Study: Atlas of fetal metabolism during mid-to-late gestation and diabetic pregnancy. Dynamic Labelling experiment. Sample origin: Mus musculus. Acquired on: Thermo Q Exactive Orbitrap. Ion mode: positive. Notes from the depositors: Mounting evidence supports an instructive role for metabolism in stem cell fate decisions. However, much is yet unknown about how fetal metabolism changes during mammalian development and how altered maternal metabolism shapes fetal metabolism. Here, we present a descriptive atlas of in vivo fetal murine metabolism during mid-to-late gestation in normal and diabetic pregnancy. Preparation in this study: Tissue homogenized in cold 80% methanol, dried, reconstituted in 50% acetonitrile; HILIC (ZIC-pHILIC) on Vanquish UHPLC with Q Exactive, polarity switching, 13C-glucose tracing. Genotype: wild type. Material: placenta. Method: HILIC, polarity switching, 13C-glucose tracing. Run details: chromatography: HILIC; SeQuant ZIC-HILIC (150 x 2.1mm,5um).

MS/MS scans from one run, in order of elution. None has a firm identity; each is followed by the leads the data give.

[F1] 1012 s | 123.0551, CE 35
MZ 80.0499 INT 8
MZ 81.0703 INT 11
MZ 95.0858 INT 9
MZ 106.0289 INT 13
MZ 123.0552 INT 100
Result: [M+H]+ of C6H6N2O; best candidate, uncertain: Nicotinamide, NC(=O)c1cccnc1. A better scan would help confirm this. Confidence 0.68.
Annotated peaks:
123.0552: C6H7N2O+ precursor
106.0289: C6H4NO+ (loss of NH3)
80.0499: C5H6N+ (loss of HNCO)
Candidates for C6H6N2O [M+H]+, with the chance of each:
Nicotinamide, NC(=O)c1cccnc1: 0.68
5-methanimidoyl-1H-pyridin-2-one, N=Cc1ccc(=O)[nH]c1: 0.04
2,4-diazabicyclo[4.2.0]octa-1(6),4-dien-3-one, O=c1ncc2c([nH]1)CC2: 0.03
not listed: 0.25

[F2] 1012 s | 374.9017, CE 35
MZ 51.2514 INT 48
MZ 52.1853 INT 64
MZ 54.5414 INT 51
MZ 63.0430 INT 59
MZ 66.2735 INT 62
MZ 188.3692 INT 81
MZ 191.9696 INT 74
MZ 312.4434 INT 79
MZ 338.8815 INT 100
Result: Reads as inorganic or metal-containing ion. A better scan would help confirm this. Confidence 0.78.

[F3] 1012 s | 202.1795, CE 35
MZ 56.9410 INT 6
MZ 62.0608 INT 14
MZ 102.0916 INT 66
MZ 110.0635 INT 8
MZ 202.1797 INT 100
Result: [M+H]+ of C11H23NO2, probably 4-Hydroxy-1-(2-hydroxyethyl)-2,2,6,6-tetramethylpiperidine, CC1(C)CC(O)CC(C)(C)N1CCO. Confidence 0.77.
Annotated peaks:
202.1797: C11H24NO2+ precursor
102.0916: C5H12NO+
62.0608: C2H8NO+
Candidates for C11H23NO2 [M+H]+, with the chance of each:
4-Hydroxy-1-(2-hydroxyethyl)-2,2,6,6-tetramethylpiperidine, CC1(C)CC(O)CC(C)(C)N1CCO: 0.77
not listed: 0.23

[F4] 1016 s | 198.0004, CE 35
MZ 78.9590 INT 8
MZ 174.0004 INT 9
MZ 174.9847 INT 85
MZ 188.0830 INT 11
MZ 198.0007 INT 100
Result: Reads as inorganic or metal-containing ion. Confidence 0.65.

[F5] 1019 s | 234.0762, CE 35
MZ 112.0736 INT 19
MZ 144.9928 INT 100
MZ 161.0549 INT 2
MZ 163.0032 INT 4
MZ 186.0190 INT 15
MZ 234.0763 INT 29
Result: [M+Na]+ of C7H17NO4S; best candidate, uncertain: C[N+](C)(CCO)CCCS(=O)(=O)[O-]. Confidence 0.53.
Annotated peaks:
234.0763: C7H17NNaO4S+ precursor
144.9928: C3H6NaO3S+ (loss of C4H11NO)
112.0736: C4H11NNaO+
Candidates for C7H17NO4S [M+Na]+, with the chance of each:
C[N+](C)(CCO)CCCS(=O)(=O)[O-]: 0.53
not listed: 0.47

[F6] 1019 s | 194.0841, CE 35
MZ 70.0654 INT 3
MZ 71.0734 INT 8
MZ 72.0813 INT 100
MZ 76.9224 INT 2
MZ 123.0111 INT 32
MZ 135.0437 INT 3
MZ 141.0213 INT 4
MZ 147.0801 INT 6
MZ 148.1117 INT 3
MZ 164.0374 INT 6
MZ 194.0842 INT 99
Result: Best ion formula, uncertain: C7H16NO3S+. Confidence 0.77.
Annotated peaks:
194.0842: C7H16NO3S+ precursor
164.0374: C5H10NO3S+ (loss of C2H6)
123.0111: C3H7O3S+ (loss of C4H9N)
72.0813: C4H10N+

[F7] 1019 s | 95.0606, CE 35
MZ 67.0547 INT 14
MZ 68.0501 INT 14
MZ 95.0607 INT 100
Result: C5H7N2+; most likely C5H6N2 as [M+H]+. No structure assigned. Confidence 0.75.
Annotated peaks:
95.0607: C5H7N2+ precursor
68.0501: C4H6N+ (loss of HCN)
Candidates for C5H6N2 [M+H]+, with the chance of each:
2-methylpyrazine, Cc1cnccn1: 0.18
1-Vinylimidazole, C=Cn1ccnc1: 0.07
not listed: 0.75

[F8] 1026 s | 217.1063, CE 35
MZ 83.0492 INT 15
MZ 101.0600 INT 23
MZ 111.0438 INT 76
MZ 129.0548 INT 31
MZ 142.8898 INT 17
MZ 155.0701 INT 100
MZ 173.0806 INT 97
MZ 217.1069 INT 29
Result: C10H17O5+; most likely C10H16O5 as [M+H]+. No structure assigned. Confidence 0.80.
Annotated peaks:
217.1069: C10H17O5+ precursor
173.0806: C8H13O4+ (loss of C2H4O)
155.0701: C8H11O3+ (loss of C2H6O2)
129.0548: C6H9O3+ (loss of C4H8O2)
111.0438: C6H7O2+
101.0600: C5H9O2+
83.0492: C5H7O+
Candidates, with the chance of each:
Lactone G (AA-DEG), O=C1CCCCC(=O)OCCOCCO1 as [M+H]+: 0.30
bis(2-hydroxyethyl) hexanedioate, O=C(CCCCC(=O)OCCO)OCCO as [M+H-H2O]+: 0.17
not listed: 0.53

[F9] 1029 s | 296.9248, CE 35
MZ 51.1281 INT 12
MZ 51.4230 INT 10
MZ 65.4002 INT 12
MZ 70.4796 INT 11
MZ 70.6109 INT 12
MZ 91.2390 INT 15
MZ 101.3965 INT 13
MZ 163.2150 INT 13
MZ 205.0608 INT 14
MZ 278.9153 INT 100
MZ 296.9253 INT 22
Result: Reads as inorganic or metal-containing ion. A better scan would help confirm this. Confidence 0.78.

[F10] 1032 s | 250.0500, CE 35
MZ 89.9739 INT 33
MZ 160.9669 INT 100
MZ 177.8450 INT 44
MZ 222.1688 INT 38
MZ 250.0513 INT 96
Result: Reads as inorganic or metal-containing ion. Confidence 0.65.

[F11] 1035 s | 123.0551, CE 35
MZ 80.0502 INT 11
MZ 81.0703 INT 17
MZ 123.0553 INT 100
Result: Best ion formula, uncertain: C6H7N2O+.

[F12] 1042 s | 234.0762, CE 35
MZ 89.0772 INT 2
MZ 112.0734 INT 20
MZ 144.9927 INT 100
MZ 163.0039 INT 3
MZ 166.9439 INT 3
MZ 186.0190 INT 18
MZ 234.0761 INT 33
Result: [M+Na]+ of C7H17NO4S; best candidate, uncertain: C[N+](C)(CCO)CCCS(=O)(=O)[O-]. Confidence 0.53.
Annotated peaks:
234.0761: C7H17NNaO4S+ precursor
144.9927: C3H6NaO3S+ (loss of C4H11NO)
112.0734: C4H11NNaO+
Candidates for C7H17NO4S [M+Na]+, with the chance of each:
C[N+](C)(CCO)CCCS(=O)(=O)[O-]: 0.53
not listed: 0.47

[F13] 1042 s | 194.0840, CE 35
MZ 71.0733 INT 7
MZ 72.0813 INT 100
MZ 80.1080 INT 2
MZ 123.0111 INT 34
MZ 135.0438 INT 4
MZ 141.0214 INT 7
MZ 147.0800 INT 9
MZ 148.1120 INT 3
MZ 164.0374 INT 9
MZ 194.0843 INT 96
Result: Best ion formula, uncertain: C7H16NO3S+. Confidence 0.77.
Annotated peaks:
194.0843: C7H16NO3S+ precursor
164.0374: C5H10NO3S+ (loss of C2H6)
123.0111: C3H7O3S+ (loss of C4H9N)
72.0813: C4H10N+

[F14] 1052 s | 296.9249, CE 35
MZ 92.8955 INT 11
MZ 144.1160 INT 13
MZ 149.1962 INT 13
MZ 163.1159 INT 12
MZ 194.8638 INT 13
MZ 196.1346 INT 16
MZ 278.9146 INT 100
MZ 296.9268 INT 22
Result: Reads as inorganic or metal-containing ion. A better scan would help confirm this. Confidence 0.78.

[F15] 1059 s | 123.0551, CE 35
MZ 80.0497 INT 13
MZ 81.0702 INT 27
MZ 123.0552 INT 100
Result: Best ion formula, uncertain: C6H7N2O+.
